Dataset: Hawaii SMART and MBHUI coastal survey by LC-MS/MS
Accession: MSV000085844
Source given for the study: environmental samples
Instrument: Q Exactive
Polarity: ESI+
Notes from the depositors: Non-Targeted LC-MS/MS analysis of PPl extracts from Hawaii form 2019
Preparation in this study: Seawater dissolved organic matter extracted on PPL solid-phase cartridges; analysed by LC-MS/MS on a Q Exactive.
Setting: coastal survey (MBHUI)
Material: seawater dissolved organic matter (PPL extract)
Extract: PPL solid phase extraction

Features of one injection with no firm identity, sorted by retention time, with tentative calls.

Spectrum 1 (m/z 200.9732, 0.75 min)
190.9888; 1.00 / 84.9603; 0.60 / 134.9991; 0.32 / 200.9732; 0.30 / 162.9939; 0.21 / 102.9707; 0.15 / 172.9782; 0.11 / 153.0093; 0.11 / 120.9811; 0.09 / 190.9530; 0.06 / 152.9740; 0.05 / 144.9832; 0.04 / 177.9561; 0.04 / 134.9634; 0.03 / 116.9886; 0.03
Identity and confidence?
Probably not a sample metabolite as such: calcium adduct ion, CaC8H3NO3+. (p = 0.93)

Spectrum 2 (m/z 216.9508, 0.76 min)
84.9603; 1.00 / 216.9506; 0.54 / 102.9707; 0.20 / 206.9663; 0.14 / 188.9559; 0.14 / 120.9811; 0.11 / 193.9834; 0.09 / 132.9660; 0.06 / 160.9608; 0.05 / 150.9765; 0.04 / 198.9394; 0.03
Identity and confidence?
Likely inorganic or metal-containing ion. (p = 0.80)

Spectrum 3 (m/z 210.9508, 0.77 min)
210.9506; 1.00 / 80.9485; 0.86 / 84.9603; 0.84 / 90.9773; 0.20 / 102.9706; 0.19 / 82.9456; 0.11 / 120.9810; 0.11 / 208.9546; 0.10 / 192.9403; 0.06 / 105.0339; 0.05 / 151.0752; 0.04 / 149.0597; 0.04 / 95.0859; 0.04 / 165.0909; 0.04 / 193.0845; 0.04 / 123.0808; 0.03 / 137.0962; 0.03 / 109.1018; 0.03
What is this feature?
Likely inorganic or metal-containing ion. (p = 0.80)

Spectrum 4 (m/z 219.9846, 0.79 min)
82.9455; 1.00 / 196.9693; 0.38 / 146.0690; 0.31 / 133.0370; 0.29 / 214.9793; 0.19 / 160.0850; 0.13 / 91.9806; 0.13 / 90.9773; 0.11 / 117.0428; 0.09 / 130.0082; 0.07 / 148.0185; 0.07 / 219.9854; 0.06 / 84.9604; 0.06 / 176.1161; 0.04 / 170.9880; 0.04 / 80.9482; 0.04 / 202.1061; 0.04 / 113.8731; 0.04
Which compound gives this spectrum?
Likely inorganic or metal-containing ion. (p = 0.80)

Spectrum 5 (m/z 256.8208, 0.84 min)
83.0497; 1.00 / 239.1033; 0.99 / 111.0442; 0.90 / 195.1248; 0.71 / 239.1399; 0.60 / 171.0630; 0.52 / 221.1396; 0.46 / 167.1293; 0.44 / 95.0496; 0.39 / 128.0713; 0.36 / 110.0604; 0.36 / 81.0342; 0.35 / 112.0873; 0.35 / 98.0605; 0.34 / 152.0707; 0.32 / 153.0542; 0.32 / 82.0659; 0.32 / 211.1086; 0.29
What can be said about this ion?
Likely inorganic or metal-containing ion. A better scan would help confirm this. (p = 0.78)

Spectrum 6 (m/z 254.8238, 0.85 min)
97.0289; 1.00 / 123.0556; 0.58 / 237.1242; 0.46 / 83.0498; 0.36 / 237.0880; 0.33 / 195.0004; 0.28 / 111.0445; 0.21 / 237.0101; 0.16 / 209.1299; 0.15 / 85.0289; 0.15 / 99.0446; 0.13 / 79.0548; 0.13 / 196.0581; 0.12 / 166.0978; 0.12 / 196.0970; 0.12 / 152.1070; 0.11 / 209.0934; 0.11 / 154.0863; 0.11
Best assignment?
Likely inorganic or metal-containing ion. A better scan would help confirm this. (p = 0.78)

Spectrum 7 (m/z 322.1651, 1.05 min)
322.1661; 1.00 precursor / 162.1125; 0.11 C7H16NO3+ loss of C10H8O2 / 304.1238; 0.09 / 305.1137; 0.05 / 176.0923; 0.04 C7H14NO4+ loss of C10H10O / 277.1189; 0.03 / 276.1298; 0.03 / 304.0819; 0.03 / 83.0498; 0.02 C5H7O+ / 276.1613; 0.02 C16H22NO3+ loss of CH2O2 / 85.0289; 0.02 C4H5O2+ / 276.0859; 0.02 / 111.0445; 0.02 C6H7O2+ / 260.1272; 0.02 / 304.1880; 0.02 / 110.0604; 0.02 C6H8NO+ / 97.0291; 0.02 C5H5O2+ / 124.0760; 0.02 C7H10NO+ loss of C10H14O4
Best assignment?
Tentative composition C17H24NO5+. (p = 0.84)

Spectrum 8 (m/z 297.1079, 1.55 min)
297.1076; 1.00 precursor / 279.0975; 0.67 C13H15N2O5+ loss of H2O / 279.1335; 0.66 / 251.1043; 0.36 C12H15N2O4+ loss of CH2O2 / 280.1197; 0.25 / 261.1233; 0.21 / 252.0869; 0.20 C12H14NO5+ loss of CH3NO / 124.0759; 0.19 C7H10NO+ loss of C6H7NO5 / 208.0971; 0.17 C11H14NO3+ loss of C2H3NO3 / 235.1083; 0.17 C12H15N2O3+ loss of CH2O3 / 261.0855; 0.16 / 205.0859; 0.16 C12H13O3+ loss of CH4N2O3 / 233.0928; 0.16 C12H13N2O3+ loss of CH2O2 + H2O / 207.1131; 0.15 C11H15N2O2+ loss of C2H2O4 / 191.0709; 0.14 C11H11O3+ loss of C2H6N2O3 / 280.0825; 0.14 C13H14NO6+ loss of NH3 / 159.0807; 0.14 C11H11O+ loss of C2H6N2O5 / 237.0877; 0.14 C11H13N2O4+ loss of C2H4O2
Best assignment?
Likely formula C13H16N2O6 ([M+H]+, ion C13H17N2O6+). (p = 0.83)

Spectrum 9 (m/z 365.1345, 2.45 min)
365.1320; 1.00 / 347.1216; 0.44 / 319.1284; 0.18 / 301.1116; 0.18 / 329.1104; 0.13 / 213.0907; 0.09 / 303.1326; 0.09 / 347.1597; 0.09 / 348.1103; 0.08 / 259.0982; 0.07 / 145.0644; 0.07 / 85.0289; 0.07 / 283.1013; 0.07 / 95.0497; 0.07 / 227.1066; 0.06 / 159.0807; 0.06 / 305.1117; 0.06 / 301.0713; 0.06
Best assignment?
Neutral losses: NH3 to 348.1103. Small ions: 95.0497 C6H7O+, 85.0289 C4H5O2+.

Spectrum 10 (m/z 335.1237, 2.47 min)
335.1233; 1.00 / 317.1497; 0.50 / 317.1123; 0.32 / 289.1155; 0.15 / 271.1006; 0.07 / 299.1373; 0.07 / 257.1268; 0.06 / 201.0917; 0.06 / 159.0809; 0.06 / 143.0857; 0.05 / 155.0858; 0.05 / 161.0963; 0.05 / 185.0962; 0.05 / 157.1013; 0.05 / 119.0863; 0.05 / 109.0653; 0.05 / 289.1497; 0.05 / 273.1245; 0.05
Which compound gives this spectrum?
Tentative composition C16H19N2O6+. This ion alone may not settle the call.

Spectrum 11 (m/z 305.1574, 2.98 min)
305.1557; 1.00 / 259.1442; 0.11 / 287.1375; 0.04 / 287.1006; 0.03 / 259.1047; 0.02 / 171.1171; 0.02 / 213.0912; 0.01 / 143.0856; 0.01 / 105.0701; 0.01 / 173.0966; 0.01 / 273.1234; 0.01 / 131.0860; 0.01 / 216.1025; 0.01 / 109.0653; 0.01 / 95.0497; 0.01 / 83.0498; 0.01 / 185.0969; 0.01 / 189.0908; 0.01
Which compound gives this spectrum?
Small ions: 171.1171 C13H15+, 143.0856 C11H11+, 131.0860 C10H11+, 109.0653 C7H9O+, 105.0701 C8H9+, 95.0497 C6H7O+, 83.0498 C5H7O+.

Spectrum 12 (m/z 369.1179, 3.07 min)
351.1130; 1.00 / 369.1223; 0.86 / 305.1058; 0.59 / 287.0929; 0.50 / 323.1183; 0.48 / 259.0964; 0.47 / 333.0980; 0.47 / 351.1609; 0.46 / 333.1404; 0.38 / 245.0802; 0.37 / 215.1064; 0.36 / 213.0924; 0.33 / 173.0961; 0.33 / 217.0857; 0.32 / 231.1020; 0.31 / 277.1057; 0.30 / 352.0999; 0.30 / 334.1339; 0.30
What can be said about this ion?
Neutral losses: 2 H2O to 333.0980.

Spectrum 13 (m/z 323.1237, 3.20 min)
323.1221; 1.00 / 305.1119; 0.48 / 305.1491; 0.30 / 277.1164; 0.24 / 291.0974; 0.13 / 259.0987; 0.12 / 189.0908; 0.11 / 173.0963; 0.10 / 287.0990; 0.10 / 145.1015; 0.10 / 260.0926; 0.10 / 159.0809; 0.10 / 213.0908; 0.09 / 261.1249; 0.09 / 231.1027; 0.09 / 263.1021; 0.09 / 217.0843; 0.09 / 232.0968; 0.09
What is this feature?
Neutral losses: CH4O to 291.0974.

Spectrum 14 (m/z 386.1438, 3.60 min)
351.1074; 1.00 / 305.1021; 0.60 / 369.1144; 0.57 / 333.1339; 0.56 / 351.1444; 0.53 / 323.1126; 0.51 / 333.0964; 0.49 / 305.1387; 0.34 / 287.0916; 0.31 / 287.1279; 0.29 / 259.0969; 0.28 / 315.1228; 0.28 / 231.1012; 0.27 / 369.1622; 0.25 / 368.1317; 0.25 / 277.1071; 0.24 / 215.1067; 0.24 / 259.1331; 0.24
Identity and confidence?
Ion formula C17H24NO9+; adduct and structure open.

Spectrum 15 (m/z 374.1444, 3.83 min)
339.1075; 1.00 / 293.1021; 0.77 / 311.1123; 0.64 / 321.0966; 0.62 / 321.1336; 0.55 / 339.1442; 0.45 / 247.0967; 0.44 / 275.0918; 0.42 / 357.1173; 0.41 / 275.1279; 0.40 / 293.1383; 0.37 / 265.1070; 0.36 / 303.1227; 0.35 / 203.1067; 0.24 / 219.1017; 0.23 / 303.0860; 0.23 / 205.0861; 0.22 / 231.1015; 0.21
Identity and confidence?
Likely formula C16H20O9 ([M+NH4]+, ion C16H24NO9+).

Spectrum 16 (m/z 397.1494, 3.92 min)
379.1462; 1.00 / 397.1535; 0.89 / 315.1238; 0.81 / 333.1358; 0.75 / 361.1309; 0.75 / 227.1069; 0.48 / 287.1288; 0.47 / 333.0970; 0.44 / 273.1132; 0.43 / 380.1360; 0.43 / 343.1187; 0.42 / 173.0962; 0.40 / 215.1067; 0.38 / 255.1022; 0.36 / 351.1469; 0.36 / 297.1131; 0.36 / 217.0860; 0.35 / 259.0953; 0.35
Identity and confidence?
Neutral losses: 3 H2O to 343.1187, C6H12O6 to 217.0860.

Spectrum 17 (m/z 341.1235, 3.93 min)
323.2522; 1.00 / 323.1161; 0.67 / 341.1233; 0.62 precursor / 277.1081; 0.52 C15H17O5+ loss of CH2O2 + H2O / 231.1015; 0.52 C14H15O3+ loss of C2H6O5 / 305.1030; 0.47 C16H17O6+ loss of 2 H2O / 210.1684; 0.47 / 259.0958; 0.46 / 189.0910; 0.45 C12H13O2+ loss of C4H8O6 / 217.0861; 0.41 C13H13O3+ loss of C3H8O5 / 295.1210; 0.40 / 203.1072; 0.35 C13H15O2+ loss of C3H6O6 / 161.0965; 0.32 C11H13O+ loss of C5H8O7 / 305.1407; 0.31 / 159.1167; 0.30 C12H15+ loss of C4H6O8 / 173.0965; 0.29 C12H13O+ loss of C4H8O7 / 215.1072; 0.28 C14H15O2+ loss of C2H6O6 / 259.1328; 0.28
Identity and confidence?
Likely formula C16H20O8 ([M+H]+, ion C16H21O8+). (p = 0.74)

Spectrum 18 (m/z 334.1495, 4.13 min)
174.1125; 1.00 C8H16NO3+ loss of C6H8O5 / 156.1019; 0.54 C8H14NO2+ loss of C6H10O6 / 299.1132; 0.18 C14H19O7+ loss of H2O + NH3 / 253.1068; 0.17 / 114.0915; 0.13 C6H12NO+ / 97.0289; 0.13 C5H5O2+ / 281.1022; 0.13 C14H17O6+ loss of 2 H2O + NH3 / 235.0963; 0.12 C13H15O4+ loss of CH9NO4 / 115.0392; 0.11 C5H7O3+ / 316.1230; 0.11 / 316.1928; 0.11 / 271.1182; 0.08 C13H19O6+ loss of CH5NO2 / 125.0236; 0.08 C6H5O3+ / 83.0497; 0.08 C5H7O+ / 316.1569; 0.08 / 174.0917; 0.07 C11H12NO+ loss of C3H12O7 / 225.1121; 0.07 C12H17O4+ loss of C2H7NO4 / 207.1022; 0.07 C12H15O3+ loss of C2H9NO5
Annotation?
Likely formula C14H23NO8 ([M+H]+, ion C14H24NO8+). (p = 0.74)

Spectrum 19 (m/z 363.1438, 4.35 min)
363.1484; 1.00 precursor / 345.1395; 0.39 / 299.1296; 0.30 C18H19O4+ loss of CH2O2 + H2O / 317.1418; 0.27 / 271.1346; 0.21 C17H19O3+ loss of C2H4O4 / 211.1118; 0.17 C15H15O+ loss of C4H8O6 / 257.1160; 0.15 / 253.1230; 0.15 C17H17O2+ loss of C2H6O5 / 157.1016; 0.15 C12H13+ / 327.1199; 0.14 / 239.1062; 0.13 / 185.0966; 0.13 C13H13O+ loss of C6H10O6 / 143.0858; 0.12 C11H11+ / 173.0955; 0.12 / 229.1223; 0.11 C15H17O2+ loss of C4H6O5 / 201.0905; 0.11 / 213.1273; 0.11 C15H17O+ loss of C4H6O6 / 281.1182; 0.11 C18H17O3+ loss of CH6O4
Identity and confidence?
Likely formula C19H22O7 ([M+H]+, ion C19H23O7+). (p = 0.82)

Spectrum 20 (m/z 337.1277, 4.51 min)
337.1301; 1.00 precursor / 319.1201; 0.51 / 273.1129; 0.42 C16H17O4+ loss of CH2O2 + H2O / 291.1251; 0.36 / 245.1155; 0.33 / 319.1573; 0.30 / 157.1010; 0.27 C12H13+ loss of C5H8O7 / 273.1488; 0.25 / 203.1064; 0.24 C13H15O2+ loss of C4H6O5 / 301.1087; 0.24 C17H17O5+ loss of 2 H2O / 229.1219; 0.24 / 301.1441; 0.24 / 255.1014; 0.24 / 227.1066; 0.23 C15H15O2+ loss of C2H6O5 / 231.1008; 0.23 / 171.1167; 0.23 C13H15+ loss of C4H6O7 / 185.0962; 0.22 C13H13O+ loss of C4H8O6 / 187.1120; 0.21 C13H15O+ loss of C4H6O6
Identity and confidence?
Ion formula C17H21O7+; adduct and structure open. (p = 0.98)

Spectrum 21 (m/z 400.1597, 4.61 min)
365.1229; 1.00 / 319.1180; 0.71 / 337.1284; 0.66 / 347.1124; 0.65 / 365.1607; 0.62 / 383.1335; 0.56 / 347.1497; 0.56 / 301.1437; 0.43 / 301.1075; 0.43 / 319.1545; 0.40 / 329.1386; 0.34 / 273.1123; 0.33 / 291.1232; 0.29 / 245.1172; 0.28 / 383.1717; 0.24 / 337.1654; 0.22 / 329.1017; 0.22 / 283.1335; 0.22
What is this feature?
Likely formula C18H22O9 ([M+NH4]+, ion C18H26NO9+).

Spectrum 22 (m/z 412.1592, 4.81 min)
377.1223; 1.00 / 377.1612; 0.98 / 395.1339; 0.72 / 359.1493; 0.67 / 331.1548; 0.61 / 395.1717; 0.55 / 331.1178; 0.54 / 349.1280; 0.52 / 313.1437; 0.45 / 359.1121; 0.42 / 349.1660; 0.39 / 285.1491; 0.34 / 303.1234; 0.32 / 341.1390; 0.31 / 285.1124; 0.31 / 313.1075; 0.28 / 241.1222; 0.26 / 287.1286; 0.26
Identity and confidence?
Likely formula C19H22O9 ([M+NH4]+, ion C19H26NO9+).

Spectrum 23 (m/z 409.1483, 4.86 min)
409.1493; 1.00 precursor / 391.1356; 0.30 / 345.1341; 0.28 C19H21O6+ loss of CH2O2 + H2O / 299.1284; 0.20 C18H19O4+ loss of C2H6O5 / 327.1230; 0.18 C19H19O5+ loss of CH6O4 / 363.1418; 0.17 / 373.1245; 0.16 / 373.1695; 0.15 / 391.1802; 0.14 / 317.1390; 0.14 C18H21O5+ loss of C2H4O4 / 327.1599; 0.12 / 157.1012; 0.12 C12H13+ / 211.1124; 0.12 C15H15O+ loss of C5H10O8 / 257.1181; 0.12 C16H17O3+ loss of C4H8O6 / 285.1157; 0.11 / 271.1334; 0.11 C17H19O3+ loss of C3H6O6 / 199.1116; 0.11 C14H15O+ / 143.0856; 0.11 C11H11+
Identity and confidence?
Ion formula C20H25O9+; adduct and structure open. (p = 0.99)

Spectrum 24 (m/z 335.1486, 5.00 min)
335.1504; 1.00 precursor / 317.1407; 0.45 / 271.1336; 0.39 C17H19O3+ loss of CH2O2 + H2O / 89.0603; 0.32 C4H9O2+ / 289.1446; 0.30 C17H21O4+ loss of CH2O2 / 243.1376; 0.25 / 229.1218; 0.23 / 299.1286; 0.21 C18H19O4+ loss of 2 H2O / 173.0961; 0.19 C12H13O+ loss of C6H10O5 / 215.1065; 0.19 C14H15O2+ loss of C4H8O4 / 253.1221; 0.19 / 157.1009; 0.19 C12H13+ loss of C6H10O6 / 187.1116; 0.19 C13H15O+ loss of C5H8O5 / 171.1170; 0.19 C13H15+ loss of C5H8O6 / 145.1013; 0.19 C11H13+ loss of C7H10O6 / 225.1274; 0.18 C16H17O+ loss of C2H6O5 / 201.0912; 0.17 C13H13O2+ loss of C5H10O4 / 201.1272; 0.17 C14H17O+ loss of C4H6O5
Annotation?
Likely formula C18H22O6 ([M+H]+, ion C18H23O6+). (p = 0.86)

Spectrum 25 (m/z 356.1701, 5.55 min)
321.1332; 1.00 / 339.1439; 0.92 / 275.1278; 0.62 C16H19O4+ loss of CH7NO3 / 293.1384; 0.58 C16H21O5+ loss of CH5NO2 / 303.1227; 0.52 C17H19O5+ loss of 2 H2O + NH3 / 321.1697; 0.43 / 303.1592; 0.35 / 229.1223; 0.26 C15H17O2+ loss of C2H9NO5 / 257.1174; 0.25 C16H17O3+ loss of CH9NO4 / 247.1326; 0.23 / 231.1379; 0.22 C15H19O2+ loss of C2H7NO5 / 339.1806; 0.20 / 279.1230; 0.20 C15H19O5+ loss of C2H7NO2 / 275.1634; 0.19 / 257.1531; 0.17 / 233.1172; 0.17 C14H17O3+ loss of C3H9NO4 / 261.1120; 0.17 C15H17O4+ loss of C2H9NO3 / 171.1169; 0.17 C13H15+ loss of C4H11NO7
What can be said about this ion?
Likely formula C17H22O7 ([M+NH4]+, ion C17H26NO7+). (p = 0.98)
